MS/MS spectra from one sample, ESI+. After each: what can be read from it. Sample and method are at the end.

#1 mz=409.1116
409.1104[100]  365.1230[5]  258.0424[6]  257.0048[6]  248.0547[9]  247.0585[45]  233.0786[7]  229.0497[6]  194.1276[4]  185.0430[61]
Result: Ion formula probably C17H22NaO10+. Estimated probability 0.62. Retention time: 3.3 min.
Peaks:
  409.1104 precursor
  365.1230 C16H22NaO8+ (CO2 lost)
  248.0547 C9H12O8+•
  247.0585 C11H12NaO5+
  233.0786 C11H14NaO4+
  185.0430 C6H10NaO5+

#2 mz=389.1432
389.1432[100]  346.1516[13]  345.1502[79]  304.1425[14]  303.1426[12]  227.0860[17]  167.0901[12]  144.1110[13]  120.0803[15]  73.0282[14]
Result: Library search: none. Formula: undetermined. Precursor loses C3H2O3 to 303.1426. By mass alone: 120.0803 C8H10N+, 73.0282 C3H5O2+. Often a marker: 120.0803 (phenylalanine immonium); isomers are possible. Retention time: 3.3 min.

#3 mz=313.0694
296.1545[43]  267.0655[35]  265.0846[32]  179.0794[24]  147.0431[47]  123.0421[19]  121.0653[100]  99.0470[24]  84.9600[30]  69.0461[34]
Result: Ion formula probably C15H14NaO6+. This ion alone may not settle the call. Retention time: 3.3 min.

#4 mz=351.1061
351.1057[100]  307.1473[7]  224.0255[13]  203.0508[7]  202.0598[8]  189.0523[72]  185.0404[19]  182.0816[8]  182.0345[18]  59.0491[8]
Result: Ion C15H20NaO8+, likely [M+Na]+ of C15H20O8; structure open. Estimated probability 0.80. Retention time: 3.4 min.
Peaks:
  351.1057 precursor
  202.0598 C10H11NaO3+•
  189.0523 C9H10NaO3+
  59.0491 C3H7O+

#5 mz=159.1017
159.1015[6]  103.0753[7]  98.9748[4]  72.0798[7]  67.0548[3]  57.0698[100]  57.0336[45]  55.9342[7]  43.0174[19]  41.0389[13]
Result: Ion C8H15O3+, likely [M+H]+ of C8H14O3; structure open. This scan alone may not settle the call. Estimated probability 0.76. Retention time: 3.4 min.
Peaks:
  159.1015 precursor
  103.0753 C5H11O2+ (C3H4O lost)
  57.0698 C4H9+
  57.0336 C3H5O+
  43.0174 C2H3O+
  41.0389 C3H5+

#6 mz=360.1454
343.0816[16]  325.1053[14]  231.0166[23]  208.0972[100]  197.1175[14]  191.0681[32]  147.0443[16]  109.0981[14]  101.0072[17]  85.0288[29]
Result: Ion C19H22NO6+, likely [M+H]+ of C19H21NO6; structure open. Estimated probability 0.70. Retention time: 3.5 min.
Peaks:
  208.0972 C11H14NO3+
  197.1175 C11H17O3+
  147.0443 C9H7O2+
  85.0288 C4H5O2+

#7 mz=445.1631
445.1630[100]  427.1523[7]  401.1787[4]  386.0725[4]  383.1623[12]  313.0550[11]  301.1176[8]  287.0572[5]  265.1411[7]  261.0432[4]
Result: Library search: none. Formula: undetermined. Precursor loses H2O to 427.1523. Retention time: 3.6 min.

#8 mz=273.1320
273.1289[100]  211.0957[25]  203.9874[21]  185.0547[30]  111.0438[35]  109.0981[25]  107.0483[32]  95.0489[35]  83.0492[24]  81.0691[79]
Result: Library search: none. Formula: undetermined. Retention time: 3.6 min.

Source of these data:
Run details: method: positive ESI, C18, iterative data-dependent MS/MS, collision energy 20 eV; run type: pooled QC
Data set: Apple Fruit Methanolic Extraction of Metabolites - Data Dependent LC-MSMS
Repository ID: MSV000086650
